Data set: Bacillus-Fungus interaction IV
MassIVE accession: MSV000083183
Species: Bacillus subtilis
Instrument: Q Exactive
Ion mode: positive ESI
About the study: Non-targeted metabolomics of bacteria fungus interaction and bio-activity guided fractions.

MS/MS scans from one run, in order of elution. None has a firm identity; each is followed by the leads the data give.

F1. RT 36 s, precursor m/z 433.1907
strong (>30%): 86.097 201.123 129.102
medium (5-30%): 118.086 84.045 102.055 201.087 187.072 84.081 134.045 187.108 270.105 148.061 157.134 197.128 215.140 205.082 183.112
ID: By mass alone: 157.134 C8H17N2O+, 148.061 C5H10NO4+, 129.102 C6H13N2O+, 118.086 C5H12NO2+, 102.055 C4H8NO2+, 86.097 C5H12N+, 84.081 C5H10N+, 84.045 C4H6NO+. Often a marker: 86.097 (leucine or isoleucine immonium), 84.081 (lysine or pipecolate immonium), 84.045 (glutamate or glutamine fragment); isomers are possible.

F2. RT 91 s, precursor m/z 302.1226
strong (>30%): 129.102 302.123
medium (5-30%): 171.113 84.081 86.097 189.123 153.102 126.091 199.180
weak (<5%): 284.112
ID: By mass alone: 171.113 C8H15N2O2+, 153.102 C8H13N2O+, 129.102 C6H13N2O+, 126.091 C7H12NO+, 86.097 C5H12N+, 84.081 C5H10N+. Often a marker: 86.097 (leucine or isoleucine immonium), 84.081 (lysine or pipecolate immonium); isomers are possible. Tentative formulas, best first: C12H17N5NaO3+ 0.13.

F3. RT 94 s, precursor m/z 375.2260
strong (>30%): 129.102 [C6H13N2O+] 84.081 [C5H10N+] 375.225 [C16H31N4O6+ (precursor)] 86.097 [C5H12N+] 226.119 [C10H16N3O3+]
medium (5-30%): 209.092 244.130 [C10H18N3O4+] 200.184 262.140 [C10H20N3O5+] 260.197 [C12H26N3O3+] 87.100 184.108 [C8H14N3O2+] 357.213 [C16H29N4O5+ (loss of H2O)] 132.102 [C6H14NO2+] 101.108 [C5H13N2+] 173.092 [C7H13N2O3+] 198.123 [C9H16N3O2+]
weak (<5%): 199.180 [C11H23N2O+]
ID: Likely formula C16H30N4O6 ([M+H]+, ion C16H31N4O6+). Likely class: Polypeptides.
Candidates for C16H30N4O6 [M+H]+, with the chance of each: 0.07 Asp-Lys-Leu, CC(C)CC(NC(=O)C(CCCCN)NC(=O)C(N)CC(=O)O)C(=O)O; 0.04 Asp-Lys-Ile, CCC(C)C(NC(=O)C(CCCCN)NC(=O)C(N)CC(=O)O)C(=O)O; 0.89 something else

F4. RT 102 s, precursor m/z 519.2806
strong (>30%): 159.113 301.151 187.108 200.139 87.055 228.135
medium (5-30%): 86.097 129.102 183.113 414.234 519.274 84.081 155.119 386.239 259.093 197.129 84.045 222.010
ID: By mass alone: 159.113 C7H15N2O2+, 129.102 C6H13N2O+, 87.055 C3H7N2O+, 86.097 C5H12N+, 84.081 C5H10N+, 84.045 C4H6NO+. Often a marker: 86.097 (leucine or isoleucine immonium); isomers are possible.

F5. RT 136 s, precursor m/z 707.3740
strong (>30%): 707.372 [C32H51N8O10+ (precursor)] 120.081 [C8H10N+] 191.118 [C11H15N2O+]
medium (5-30%): 147.113 [C6H15N2O2+] 219.112 [C12H15N2O2+] 260.198 [C12H26N3O3+] 448.184 [C20H26N5O7+] 230.077 [C8H12N3O5+] 129.102 [C6H13N2O+] 86.097 [C5H12N+] 130.086 [C6H12NO2+] 87.055 [C3H7N2O+] 84.081 [C5H10N+] 377.148 202.082 [C7H12N3O4+] 333.157 259.179 262.119 [C13H16N3O3+]
ID: Best ion formula, uncertain: C32H51N8O10+. This ion alone may not settle the call.

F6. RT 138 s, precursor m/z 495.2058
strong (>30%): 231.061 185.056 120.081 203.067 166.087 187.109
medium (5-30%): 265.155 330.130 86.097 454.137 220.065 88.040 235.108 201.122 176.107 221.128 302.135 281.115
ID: By mass alone: 166.087 C9H12NO2+, 120.081 C8H10N+, 88.040 C3H6NO2+, 86.097 C5H12N+. Often a marker: 120.081 (phenylalanine immonium), 86.097 (leucine or isoleucine immonium); isomers are possible.

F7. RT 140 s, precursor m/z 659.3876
strong (>30%): 659.386 [C27H51N10O9+ (precursor)] 86.097 [C5H12N+]
medium (5-30%): 642.356 [C27H48N9O9+ (loss of NH3)] 414.247 [C17H32N7O5+] 253.166 [C12H21N4O2+] 115.087 [C5H11N2O+] 143.118 [C7H15N2O+] 133.121 253.287 406.312 156.115 228.173 85.983
ID: Likely formula C27H50N10O9 ([M+H]+, ion C27H51N10O9+).

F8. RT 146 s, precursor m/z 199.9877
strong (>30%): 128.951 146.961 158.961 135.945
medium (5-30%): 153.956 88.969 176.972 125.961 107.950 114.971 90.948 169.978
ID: Likely inorganic or metal-containing ion.

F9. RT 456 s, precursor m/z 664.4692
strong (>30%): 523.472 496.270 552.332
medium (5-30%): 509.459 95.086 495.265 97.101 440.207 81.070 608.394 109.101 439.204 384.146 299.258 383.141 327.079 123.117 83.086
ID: By mass alone: 123.117 C9H15+, 109.101 C8H13+, 97.101 C7H13+, 95.086 C7H11+, 83.086 C6H11+, 81.070 C6H9+.
